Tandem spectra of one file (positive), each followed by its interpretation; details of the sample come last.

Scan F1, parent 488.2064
76.0219 -> I=416 "C2H6NS+"; 111.0442 -> I=657 "C6H7O2+"; 145.0610 -> I=446 "C5H9N2O3+";
162.0221 -> I=622 "C5H8NO3S+"; 163.1119 -> I=767 "C11H15O+"; 179.0486 -> I=999;
213.0944 -> I=306 "C11H17O2S+"; 233.0594 -> I=277; 323.1424 -> I=264 "C16H23N2O3S+ (loss of C5H11NO5)";
413.1747 -> I=226 "C19H29N2O6S+ (loss of C2H5NO2)"
-> Tentative composition C21H34N3O8S+. tR 3.0 min.

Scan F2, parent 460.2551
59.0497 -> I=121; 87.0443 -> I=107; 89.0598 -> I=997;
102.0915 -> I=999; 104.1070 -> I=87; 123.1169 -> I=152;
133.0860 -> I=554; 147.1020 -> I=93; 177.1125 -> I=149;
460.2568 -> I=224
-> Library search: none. Ranked ion formulas (unconfirmed): C22H38NO9+ 0.72. Assuming C22H38NO9+: fragments: 177.1125 C8H17O4+, 147.1020 C7H15O3+, 133.0860 C6H13O3+, 123.1169 C9H15+, 89.0598 C4H9O2+, 87.0443 C4H7O2+, 59.0497 C3H7O+. tR 3.0 min.

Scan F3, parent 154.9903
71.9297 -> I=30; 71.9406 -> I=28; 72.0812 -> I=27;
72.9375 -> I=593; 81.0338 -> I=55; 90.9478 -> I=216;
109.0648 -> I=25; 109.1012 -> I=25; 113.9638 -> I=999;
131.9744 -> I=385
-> Likely inorganic or metal-containing ion. tR 3.1 min.

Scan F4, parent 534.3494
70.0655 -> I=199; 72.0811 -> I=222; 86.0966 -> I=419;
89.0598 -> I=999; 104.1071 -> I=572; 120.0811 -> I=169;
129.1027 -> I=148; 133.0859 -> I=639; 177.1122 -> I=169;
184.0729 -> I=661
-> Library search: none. No confident formula. Low-mass fragments fit 129.1027 C6H13N2O+, 120.0811 C8H10N+, 104.1071 C5H14NO+, 89.0598 C4H9O2+, 86.0966 C5H12N+, 72.0811 C4H10N+, 70.0655 C4H8N+. Commonly read as 120.0811 (phenylalanine immonium), 104.1071 (choline), 89.0598 (polyethylene glycol unit), though other structures fit. tR 3.1 min.

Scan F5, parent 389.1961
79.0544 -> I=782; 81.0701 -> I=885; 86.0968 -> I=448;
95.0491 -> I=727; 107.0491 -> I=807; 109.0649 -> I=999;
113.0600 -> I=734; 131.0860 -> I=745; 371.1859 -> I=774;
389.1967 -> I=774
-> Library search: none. No confident formula. Losses from the precursor: H2O to 371.1859. Low-mass fragments fit 131.0860 C10H11+, 113.0600 C6H9O2+, 109.0649 C7H9O+, 95.0491 C6H7O+, 86.0968 C5H12N+, 81.0701 C6H9+, 79.0544 C6H7+. tR 3.1 min.

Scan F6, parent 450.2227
60.0812 -> I=22; 70.0655 -> I=105 "C4H8N+"; 72.0812 -> I=27;
86.0966 -> I=401 "C5H12N+"; 104.1071 -> I=31; 106.0498 -> I=25;
124.9995 -> I=56 "C2H6O4P+"; 155.0810 -> I=25; 184.0736 -> I=999 "C5H15NO4P+";
450.2198 -> I=254
-> Ion C20H37NO8P+, likely [M+H]+ of C20H36NO8P; structure open. tR 3.1 min.
Ranked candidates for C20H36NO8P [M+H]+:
  0.12 CCCC=CC(=O)OCC(COP(=O)([O-])OCC[N+](C)(C)C)OC(=O)C=CCCC (in silico)
  0.88 none of these

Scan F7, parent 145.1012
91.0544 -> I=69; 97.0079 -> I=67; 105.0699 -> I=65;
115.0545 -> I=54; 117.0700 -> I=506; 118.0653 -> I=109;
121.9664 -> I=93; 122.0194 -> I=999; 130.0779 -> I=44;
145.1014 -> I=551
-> Ion formula C11H13+; adduct and structure open. tR 3.1 min.

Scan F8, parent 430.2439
81.0702 -> I=98 "C6H9+"; 84.0810 -> I=97 "C5H10N+ tetrahydropyridinium (piperidine type)"; 99.0444 -> I=51 "C5H7O2+";
102.0915 -> I=75 "C5H12NO+"; 115.0391 -> I=129 "C5H7O3+"; 123.1170 -> I=267 "C9H15+";
159.0656 -> I=265 "C7H11O4+"; 216.1235 -> I=999 "C10H18NO4+"; 217.1269 -> I=50;
430.2441 -> I=206 "C21H36NO8+ (precursor)"
-> Likely COC(=O)CCC(=O)OCCN1C(C)(C)CC(OC(=O)CCC(=O)OC)CC1(C)C (C21H35NO8, [M+H]+). tR 3.1 min.
Ranked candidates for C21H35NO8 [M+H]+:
  0.78 COC(=O)CCC(=O)OCCN1C(C)(C)CC(OC(=O)CCC(=O)OC)CC1(C)C
  0.22 none of these

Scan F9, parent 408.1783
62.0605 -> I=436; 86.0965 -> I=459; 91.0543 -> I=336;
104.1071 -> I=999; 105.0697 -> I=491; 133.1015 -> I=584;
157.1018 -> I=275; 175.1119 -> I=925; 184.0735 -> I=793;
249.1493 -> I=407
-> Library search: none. Ranked ion formulas (unconfirmed): C17H31NO8P+ 0.13. Low-mass fragments fit 157.1018 C12H13+, 133.1015 C10H13+, 105.0697 C8H9+, 104.1071 C5H14NO+, 91.0543 C7H7+, 86.0965 C5H12N+, 62.0605 C2H8NO+. Commonly read as 104.1071 (choline), 91.0543 (benzyl or tropylium), though other structures fit. tR 3.1 min.

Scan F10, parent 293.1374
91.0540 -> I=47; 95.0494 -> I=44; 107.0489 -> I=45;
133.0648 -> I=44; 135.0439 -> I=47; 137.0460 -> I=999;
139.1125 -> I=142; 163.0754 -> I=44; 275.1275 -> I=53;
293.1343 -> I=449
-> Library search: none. Ranked ion formulas (unconfirmed): C15H18N4NaO+ 0.09. Low-mass fragments fit 139.1125 C9H15O+, 137.0460 C5H5N4O+. tR 3.1 min.

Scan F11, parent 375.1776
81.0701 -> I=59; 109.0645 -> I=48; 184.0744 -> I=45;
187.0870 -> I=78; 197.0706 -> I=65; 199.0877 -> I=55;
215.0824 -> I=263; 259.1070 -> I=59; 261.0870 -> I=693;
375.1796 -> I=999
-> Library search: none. No confident formula. Low-mass fragments fit 81.0701 C6H9+. tR 3.1 min.

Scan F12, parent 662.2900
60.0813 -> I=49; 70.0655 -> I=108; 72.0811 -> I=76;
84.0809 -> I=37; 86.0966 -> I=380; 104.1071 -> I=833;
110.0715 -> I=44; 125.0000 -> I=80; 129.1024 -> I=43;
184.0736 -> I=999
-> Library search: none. No confident formula. Low-mass fragments fit 104.1071 C5H14NO+, 86.0966 C5H12N+, 72.0811 C4H10N+, 70.0655 C4H8N+. Commonly read as 104.1071 (choline), though other structures fit. tR 3.1 min.

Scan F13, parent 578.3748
70.0656 -> I=213; 86.0966 -> I=185; 87.0441 -> I=161 "C4H7O2+";
89.0599 -> I=999 "C4H9O2+"; 104.1071 -> I=82; 110.0712 -> I=81;
133.0861 -> I=535 "C6H13O3+"; 140.0683 -> I=197; 177.1119 -> I=155 "C8H17O4+";
184.0739 -> I=272 "C9H12O4+•"
-> Ion formula C25H56NO13+; adduct and structure open. A better scan would help confirm this. tR 3.1 min.

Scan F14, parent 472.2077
70.0655 -> I=236 "C4H8N+"; 83.0494 -> I=50 "C5H7O+"; 84.0446 -> I=56 "C4H6NO+";
86.0967 -> I=366 "C5H12N+"; 104.1071 -> I=999 "C5H14NO+"; 120.0806 -> I=50 "C8H10N+";
146.9819 -> I=64 "C2H5NaO4P+"; 184.0729 -> I=53; 289.1419 -> I=77;
413.1350 -> I=337 "C17H27NaO8P+ (loss of C3H9N)"
-> Tentatively the lipid PC 12:2 (C20H36NO8P, [M+Na]+). Another ion of the same compound would help confirm this. tR 3.1 min.

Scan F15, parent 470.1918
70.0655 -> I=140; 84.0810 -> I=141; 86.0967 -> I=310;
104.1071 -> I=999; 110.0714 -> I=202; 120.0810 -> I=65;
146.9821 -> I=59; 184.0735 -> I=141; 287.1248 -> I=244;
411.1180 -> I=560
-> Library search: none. Ranked ion formulas (unconfirmed): C24H28N3O7+ 0.32. Losses from the precursor: C3H9N to 411.1180. Low-mass fragments fit 120.0810 C8H10N+, 110.0714 C5H8N3+, 104.1071 C5H14NO+, 86.0967 C5H12N+, 84.0810 C5H10N+, 70.0655 C4H8N+. Commonly read as 110.0714 (histidine immonium), 104.1071 (choline), though other structures fit. tR 3.2 min.

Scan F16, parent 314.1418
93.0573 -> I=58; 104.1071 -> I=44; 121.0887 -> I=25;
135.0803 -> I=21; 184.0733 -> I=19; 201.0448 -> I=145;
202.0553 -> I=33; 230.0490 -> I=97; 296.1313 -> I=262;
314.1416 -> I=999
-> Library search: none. Ranked ion formulas (unconfirmed): C15H24NO4S+ 0.89. If right, neutral C15H23NO4S, [M+H]+. Assuming C15H24NO4S+: assigned ions: 296.1313 C15H22NO3S+, 230.0490 C9H12NO4S+, 135.0803 C9H11O+, 104.1071 C5H14NO+. Losses from the precursor: H2O to 296.1313. tR 3.2 min.

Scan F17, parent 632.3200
60.0812 -> I=78 "C3H10N+"; 70.0655 -> I=136 "C4H8N+"; 72.0812 -> I=40 "C4H10N+";
84.0808 -> I=32; 86.0966 -> I=280 "C5H12N+"; 104.1071 -> I=782 "C5H14NO+";
124.9995 -> I=59 "C2H6O4P+"; 129.1023 -> I=62; 184.0736 -> I=999 "C5H15NO4P+";
632.3218 -> I=37 "C30H51NO11P+ (precursor)"
-> Tentative composition C30H51NO11P+. Another ion of the same compound would help confirm this. tR 3.2 min.

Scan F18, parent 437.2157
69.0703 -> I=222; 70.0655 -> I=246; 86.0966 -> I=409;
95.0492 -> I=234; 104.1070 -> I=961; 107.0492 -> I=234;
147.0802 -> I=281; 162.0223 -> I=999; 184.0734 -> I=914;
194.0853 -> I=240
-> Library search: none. No confident formula. Low-mass fragments fit 107.0492 C7H7O+, 104.1070 C5H14NO+, 95.0492 C6H7O+, 86.0966 C5H12N+, 70.0655 C4H8N+, 69.0703 C5H9+. Commonly read as 104.1070 (choline), 70.0655 (proline immonium), though other structures fit. tR 3.2 min.

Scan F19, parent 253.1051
56.0609 -> I=54; 71.0489 -> I=50 "C4H7O+ (loss of C7H11NaO4)"; 79.0544 -> I=93 "C6H7+ (loss of C5H11NaO5)";
83.0494 -> I=59 "C5H7O+ (loss of C6H11NaO4)"; 98.1088 -> I=57; 119.0269 -> I=58;
133.1016 -> I=62 "C10H13+ (loss of CH5NaO5)"; 189.0913 -> I=85; 193.0846 -> I=56 "C9H14NaO3+ (loss of C2H4O2)";
253.1038 -> I=999 "C11H18NaO5+ (precursor)"
-> Tentative composition C11H18NaO5+. A better scan would help confirm this. tR 3.2 min.

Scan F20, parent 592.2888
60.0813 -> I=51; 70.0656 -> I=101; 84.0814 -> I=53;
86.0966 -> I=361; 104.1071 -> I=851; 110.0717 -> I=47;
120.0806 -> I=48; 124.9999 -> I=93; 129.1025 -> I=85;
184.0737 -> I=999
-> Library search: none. No confident formula. Low-mass fragments fit 129.1025 C6H13N2O+, 104.1071 C5H14NO+, 86.0966 C5H12N+, 84.0814 C5H10N+, 70.0656 C4H8N+, 60.0813 C3H10N+. Commonly read as 104.1071 (choline), though other structures fit. tR 3.2 min.

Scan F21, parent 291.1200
81.0340 -> I=89 "C5H5O+"; 81.0702 -> I=116 "C6H9+"; 105.0704 -> I=102 "C8H9+ (loss of C6H11NaO5)";
109.0651 -> I=108 "C7H9O+ (loss of C7H11NaO4)"; 129.0701 -> I=74 "C10H9+ (loss of C4H11NaO5)"; 131.0497 -> I=82 "C9H7O+ (loss of C5H13NaO4)";
147.0800 -> I=83 "C10H11O+ (loss of C4H9NaO4)"; 217.0863 -> I=87 "C13H13O3+ (loss of CH7NaO2)"; 273.1117 -> I=123;
291.1216 -> I=999 "C14H20NaO5+ (precursor)"
-> Tentative composition C14H20NaO5+. A better scan would help confirm this. tR 3.2 min.

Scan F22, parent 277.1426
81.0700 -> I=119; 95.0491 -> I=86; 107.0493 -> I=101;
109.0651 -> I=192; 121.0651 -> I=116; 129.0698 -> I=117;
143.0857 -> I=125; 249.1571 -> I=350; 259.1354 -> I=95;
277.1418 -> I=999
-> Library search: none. No confident formula. Low-mass fragments fit 143.0857 C11H11+, 129.0698 C10H9+, 121.0651 C8H9O+, 109.0651 C7H9O+, 107.0493 C7H7O+, 95.0491 C6H7O+, 81.0700 C6H9+. tR 3.2 min.

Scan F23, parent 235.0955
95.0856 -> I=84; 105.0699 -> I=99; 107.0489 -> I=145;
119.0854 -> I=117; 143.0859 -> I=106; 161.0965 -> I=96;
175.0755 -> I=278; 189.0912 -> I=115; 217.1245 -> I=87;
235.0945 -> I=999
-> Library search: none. No confident formula. Losses from the precursor: CH2O2 to 189.0912, C2H4O2 to 175.0755. Low-mass fragments fit 143.0859 C11H11+, 119.0854 C9H11+, 105.0699 C8H9+, 95.0856 C7H11+. tR 3.2 min.

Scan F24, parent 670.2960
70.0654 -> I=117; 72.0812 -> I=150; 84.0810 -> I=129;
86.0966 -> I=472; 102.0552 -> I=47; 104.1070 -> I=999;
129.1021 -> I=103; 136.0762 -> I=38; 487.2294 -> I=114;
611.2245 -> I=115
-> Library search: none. No confident formula. Losses from the precursor: C3H9N to 611.2245. Low-mass fragments fit 104.1070 C5H14NO+, 86.0966 C5H12N+, 84.0810 C5H10N+, 72.0812 C4H10N+, 70.0654 C4H8N+. Commonly read as 104.1070 (choline), though other structures fit. tR 3.3 min.

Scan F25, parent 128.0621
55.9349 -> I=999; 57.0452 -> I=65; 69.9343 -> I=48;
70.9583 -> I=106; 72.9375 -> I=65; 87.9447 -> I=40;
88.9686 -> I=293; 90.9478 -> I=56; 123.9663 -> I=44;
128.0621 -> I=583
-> Likely inorganic or metal-containing ion. tR 3.3 min.

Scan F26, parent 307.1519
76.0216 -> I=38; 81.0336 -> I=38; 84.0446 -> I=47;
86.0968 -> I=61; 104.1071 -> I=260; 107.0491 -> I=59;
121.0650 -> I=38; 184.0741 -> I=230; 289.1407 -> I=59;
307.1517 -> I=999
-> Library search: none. No confident formula. Losses from the precursor: H2O to 289.1407. Low-mass fragments fit 121.0650 C8H9O+, 104.1071 C5H14NO+, 86.0968 C5H12N+, 84.0446 C4H6NO+, 81.0336 C5H5O+. Commonly read as 104.1071 (choline), 84.0446 (glutamate or glutamine fragment), though other structures fit. tR 3.3 min.

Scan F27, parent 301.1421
57.0341 -> I=78 "C3H5O+"; 79.0545 -> I=120 "C6H7+"; 81.0338 -> I=86 "C5H5O+";
95.0494 -> I=81 "C6H7O+"; 107.0485 -> I=75 "C7H7O+ (loss of C9H15NaO3)"; 123.0807 -> I=995 "C8H11O+ (loss of C8H11NaO3)";
131.0859 -> I=96 "C10H11+ (loss of C6H11NaO4)"; 255.1135 -> I=275; 283.1339 -> I=73;
301.1428 -> I=999 "C16H22NaO4+ (precursor)"
-> Tentative composition C16H22NaO4+. A better scan would help confirm this. tR 3.3 min.

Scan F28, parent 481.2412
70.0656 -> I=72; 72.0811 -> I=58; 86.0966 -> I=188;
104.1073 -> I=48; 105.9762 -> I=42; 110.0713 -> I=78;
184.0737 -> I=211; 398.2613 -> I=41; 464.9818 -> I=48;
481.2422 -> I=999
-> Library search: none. No confident formula. Low-mass fragments fit 110.0713 C5H8N3+, 104.1073 C5H14NO+, 86.0966 C5H12N+, 72.0811 C4H10N+, 70.0656 C4H8N+. Commonly read as 110.0713 (histidine immonium), 104.1073 (choline), 70.0656 (proline immonium), though other structures fit. tR 3.3 min.

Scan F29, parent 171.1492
72.0447 -> I=638 "C3H6NO+ (loss of C6H13N)"; 83.0858 -> I=165 "C6H11+ (loss of C3H8N2O)"; 89.0711 -> I=932 "C3H9N2O+ (loss of C6H10)";
89.9400 -> I=124; 107.9505 -> I=119; 125.9611 -> I=113;
130.9665 -> I=299; 143.0858 -> I=90; 148.9772 -> I=511;
171.1493 -> I=999 "C9H19N2O+ (precursor)"
-> Tentatively 3-Cyclohexyl-1,1-dimethylurea, CN(C)C(=O)NC1CCCCC1 (C9H18N2O, [M+H]+). tR 3.3 min.
Ranked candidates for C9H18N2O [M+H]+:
  0.59 3-Cyclohexyl-1,1-dimethylurea, CN(C)C(=O)NC1CCCCC1
  0.41 none of these

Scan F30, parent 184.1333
57.0704 -> I=36 "C4H9+ (loss of C6H9NO2)"; 72.0811 -> I=281 "C4H10N+ (loss of C6H8O2)"; 83.0494 -> I=93 "C5H7O+ (loss of C5H11NO)";
86.0967 -> I=72 "C5H12N+ (loss of C5H6O2)"; 100.0756 -> I=61 "C5H10NO+ (loss of C5H8O)"; 124.9998 -> I=35;
139.0755 -> I=34 "C8H11O2+ (loss of C2H7N)"; 156.1022 -> I=50 "C8H14NO2+ (loss of C2H4)"; 156.1385 -> I=213 "C9H18NO+ (loss of CO)";
184.1334 -> I=999 "C10H18NO2+ (precursor)"
-> Ion formula C10H18NO2+; adduct and structure open. A better scan would help confirm this. tR 3.3 min.

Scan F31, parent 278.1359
81.0337 -> I=39; 81.0700 -> I=43 "C6H9+ (loss of C7H12NNaO4)"; 91.0543 -> I=43 "C7H7+ (loss of C6H14NNaO4)";
95.0491 -> I=41 "C6H7O+ (loss of C7H14NNaO3)"; 121.0652 -> I=40 "C8H9O+ (loss of C5H12NNaO3)"; 141.0707 -> I=36;
218.1156 -> I=999 "C11H17NNaO2+ (loss of C2H4O2)"; 219.1202 -> I=40; 259.1342 -> I=38;
278.1372 -> I=219 "C13H21NNaO4+ (precursor)"
-> Tentative composition C13H21NNaO4+. A better scan would help confirm this. tR 3.3 min.

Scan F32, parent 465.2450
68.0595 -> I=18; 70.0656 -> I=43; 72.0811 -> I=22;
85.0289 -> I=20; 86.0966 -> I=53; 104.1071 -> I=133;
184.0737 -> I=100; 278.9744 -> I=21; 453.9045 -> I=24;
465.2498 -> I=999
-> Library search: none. No confident formula. Low-mass fragments fit 104.1071 C5H14NO+, 86.0966 C5H12N+, 85.0289 C4H5O2+, 72.0811 C4H10N+, 70.0656 C4H8N+. Commonly read as 104.1071 (choline), 70.0656 (proline immonium), though other structures fit. tR 3.3 min.

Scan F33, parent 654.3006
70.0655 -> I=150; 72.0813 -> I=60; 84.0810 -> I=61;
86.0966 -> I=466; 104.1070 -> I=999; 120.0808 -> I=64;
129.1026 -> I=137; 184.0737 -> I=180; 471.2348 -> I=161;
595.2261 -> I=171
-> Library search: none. No confident formula. Losses from the precursor: C3H9N to 595.2261. Low-mass fragments fit 129.1026 C6H13N2O+, 120.0808 C8H10N+, 104.1070 C5H14NO+, 86.0966 C5H12N+, 84.0810 C5H10N+, 72.0813 C4H10N+, 70.0655 C4H8N+. Commonly read as 104.1070 (choline), 70.0655 (proline immonium), though other structures fit. tR 3.3 min.

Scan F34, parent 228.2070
57.0342 -> I=95 "C3H5O+ (loss of C9H21N3)"; 67.0546 -> I=578 "C5H7+ (loss of C7H19N3O)"; 95.0853 -> I=70 "C7H11+ (loss of C5H15N3O)";
109.1013 -> I=999 "C8H13+ (loss of C4H13N3O)"; 119.0857 -> I=74 "C9H11+ (loss of C3H15N3O)"; 155.0864 -> I=68;
155.1074 -> I=94; 169.1012 -> I=109; 173.1180 -> I=214;
201.1283 -> I=94
-> Tentative composition C12H26N3O+. A better scan would help confirm this. tR 3.3 min.

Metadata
Species: Mus musculus
MS platform: Q Exactive
Preparation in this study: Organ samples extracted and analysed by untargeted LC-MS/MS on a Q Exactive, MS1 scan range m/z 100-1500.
Material: heart
Sex: female
Dataset: ABX 3D Mouse Plates 22-28
